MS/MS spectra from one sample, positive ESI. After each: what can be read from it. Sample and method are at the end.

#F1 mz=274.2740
274.274(100) "C16H36NO2+ precursor"
88.076(12) "C4H10NO+"
256.265(8) "C16H34NO+"
135.117(5) "C10H15+"
102.092(4) "C5H12NO+"
194.014(3)
100.893(3)
What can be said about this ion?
[M+H]+ of C16H35NO2; a weak lead is Lauryldiethanolamine, CCCCCCCCCCCCN(CCO)CCO or something close to it. Observed at 8.5 min.
Possible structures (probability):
- 0.54 Lauryldiethanolamine, CCCCCCCCCCCCN(CCO)CCO as [M+H]+
- 0.06 Palmitic acid, CCCCCCCCCCCCCCCC(=O)O as [M+NH4]+
- 0.40 other

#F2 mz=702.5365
89.060(100) "C4H9O2+"
133.086(67) "C6H13O3+"
177.112(20) "C8H17O4+"
87.044(9) "C4H7O2+"
Identity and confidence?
Ion formula probably C35H76NO12+. Observed at 7.3 min.
Possible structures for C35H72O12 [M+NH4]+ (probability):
- 0.41 CCCCCCCCCCCCCOCCOCCOCCOCCOCCOCCOCCOCCOCCOCCOCCO
- 0.59 other

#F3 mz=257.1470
140.068(100) "C5H11NNaO2+"
257.149(7) "C10H22N2NaO4+ precursor"
74.097(7) "C4H12N+"
116.899(6)
163.944(6)
139.911(6)
116.955(6)
66.020(5)
Annotation?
Ion formula probably C10H22N2NaO4+. Observed at 7.9 min.

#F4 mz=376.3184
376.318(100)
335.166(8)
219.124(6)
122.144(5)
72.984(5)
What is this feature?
The ion is C22H43NNaO2+. Another ion of the same compound would help confirm this. Observed at 8.0 min.

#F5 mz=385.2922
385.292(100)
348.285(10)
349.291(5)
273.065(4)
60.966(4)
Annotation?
The ion is C20H42NaO5+. Another ion of the same compound would help confirm this. Observed at 7.0 min.

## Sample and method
Organism or sample type: Rattus norvegicus
Instrument: Q Exactive
Latitude and longitude as deposited: 42.06 N, 87.67 W
Strain: Sprague Dawley
Treatment: control diet
Method: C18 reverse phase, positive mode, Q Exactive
Time: time point 4
Sleep: ad libitum
Extract: methanol-water methanol-water (4:1)
Material: blood plasma
Project: ONR Primary - Stool and Plasma
